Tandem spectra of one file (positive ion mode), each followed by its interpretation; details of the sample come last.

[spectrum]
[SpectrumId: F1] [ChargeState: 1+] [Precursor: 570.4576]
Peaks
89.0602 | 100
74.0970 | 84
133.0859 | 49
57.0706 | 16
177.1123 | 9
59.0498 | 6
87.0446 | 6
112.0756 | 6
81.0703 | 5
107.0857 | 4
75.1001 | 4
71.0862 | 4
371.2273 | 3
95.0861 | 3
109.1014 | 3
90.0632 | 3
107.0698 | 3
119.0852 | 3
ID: Ion formula probably C29H64NO9+. Class: Organooxygen compounds. Retention time: 659 s.
Peak formulas, by exact mass: 177.1123 = C8H17O4+; 107.0857 = C8H11+; 89.0602 = C4H9O2+; 87.0446 = C4H7O2+; 81.0703 = C6H9+; 59.0498 = C3H7O+; 57.0706 = C4H9+

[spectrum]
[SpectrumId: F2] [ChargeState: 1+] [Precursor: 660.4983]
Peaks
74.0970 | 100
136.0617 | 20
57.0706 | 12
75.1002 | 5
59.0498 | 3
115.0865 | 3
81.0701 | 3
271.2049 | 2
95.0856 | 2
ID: Fragments with one fitting formula: 136.0617 C5H6N5+, 74.0970 C4H12N+. No formula scored well. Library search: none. Retention time: 655 s.

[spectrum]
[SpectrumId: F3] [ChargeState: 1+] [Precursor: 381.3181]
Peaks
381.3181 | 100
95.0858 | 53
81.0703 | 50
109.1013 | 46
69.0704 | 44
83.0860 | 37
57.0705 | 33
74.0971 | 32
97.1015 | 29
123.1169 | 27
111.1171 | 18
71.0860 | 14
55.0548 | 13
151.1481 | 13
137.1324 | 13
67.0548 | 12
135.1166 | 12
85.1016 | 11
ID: Fragments with one fitting formula: 151.1481 C11H19+, 137.1324 C10H17+, 135.1166 C10H15+, 123.1169 C9H15+, 111.1171 C8H15+, 109.1013 C8H13+, 97.1015 C7H13+, 95.0858 C7H11+, 85.1016 C6H13+, 83.0860 C6H11+, 81.0703 C6H9+, 71.0860 C5H11+, 69.0704 C5H9+, 67.0548 C5H7+. No formula scored well. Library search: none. Retention time: 654 s.

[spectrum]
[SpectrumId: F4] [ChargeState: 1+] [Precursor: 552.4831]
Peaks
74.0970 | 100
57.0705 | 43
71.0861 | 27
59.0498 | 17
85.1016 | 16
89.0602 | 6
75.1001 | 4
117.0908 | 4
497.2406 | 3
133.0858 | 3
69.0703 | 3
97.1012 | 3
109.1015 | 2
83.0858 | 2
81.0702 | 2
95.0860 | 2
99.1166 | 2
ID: Composition C30H66NO7+; not identified further. This scan alone may not settle the call. Retention time: 653 s.
Peak formulas, by exact mass: 85.1016 = C6H13+; 71.0861 = C5H11+; 59.0498 = C3H7O+; 57.0705 = C4H9+

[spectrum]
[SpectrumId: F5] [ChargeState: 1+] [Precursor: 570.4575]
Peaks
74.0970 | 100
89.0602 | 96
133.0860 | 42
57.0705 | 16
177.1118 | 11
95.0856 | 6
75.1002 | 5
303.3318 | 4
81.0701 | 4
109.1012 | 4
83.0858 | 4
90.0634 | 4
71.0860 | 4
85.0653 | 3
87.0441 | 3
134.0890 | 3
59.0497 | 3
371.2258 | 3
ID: Ion formula probably C29H64NO9+. Retention time: 653 s.
Peak formulas, by exact mass: 177.1118 = C8H17O4+; 95.0856 = C7H11+; 89.0602 = C4H9O2+; 81.0701 = C6H9+; 57.0705 = C4H9+

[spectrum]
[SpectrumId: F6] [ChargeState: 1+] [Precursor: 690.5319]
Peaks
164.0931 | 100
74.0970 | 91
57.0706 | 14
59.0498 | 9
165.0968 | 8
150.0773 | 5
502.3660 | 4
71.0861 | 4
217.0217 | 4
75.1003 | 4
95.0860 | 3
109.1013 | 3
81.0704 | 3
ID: Fragments with one fitting formula: 164.0931 C7H10N5+, 74.0970 C4H12N+. No formula scored well. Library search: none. Retention time: 659 s.

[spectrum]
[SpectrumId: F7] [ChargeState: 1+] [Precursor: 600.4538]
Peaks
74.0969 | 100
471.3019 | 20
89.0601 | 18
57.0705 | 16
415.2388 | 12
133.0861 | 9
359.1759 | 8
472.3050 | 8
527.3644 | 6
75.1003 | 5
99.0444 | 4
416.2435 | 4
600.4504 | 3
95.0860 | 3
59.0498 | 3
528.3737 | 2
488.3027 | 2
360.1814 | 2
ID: Fragments with one fitting formula: 89.0601 C4H9O2+, 74.0969 C4H12N+. No formula scored well. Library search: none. Retention time: 657 s.

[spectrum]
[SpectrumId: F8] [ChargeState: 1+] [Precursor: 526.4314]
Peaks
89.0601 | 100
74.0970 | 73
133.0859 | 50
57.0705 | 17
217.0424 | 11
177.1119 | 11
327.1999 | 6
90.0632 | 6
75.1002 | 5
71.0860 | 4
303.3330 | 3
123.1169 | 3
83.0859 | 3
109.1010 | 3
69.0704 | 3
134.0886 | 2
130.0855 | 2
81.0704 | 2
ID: Ion formula probably C27H60NO8+. Class: Organooxygen compounds. Retention time: 653 s.
Peak formulas, by exact mass: 71.0860 = C5H11+; 57.0705 = C4H9+

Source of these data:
Source given for the study: environmental samples
Mass spectrometer: Q Exactive HF
Preparation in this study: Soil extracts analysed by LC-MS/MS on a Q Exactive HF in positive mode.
Study design: Non-targeted LC-MS/MS profiling of the soil metabolome from a forest, sampled. The runs are soil samples with blanks and pooled QC; no treatment groups are defined.
Method: positive mode LC-MS/MS, Q Exactive HF
Material: forest soil
Setting: forest
Study: Tuebingen Forest Soil Meta-Metabolome
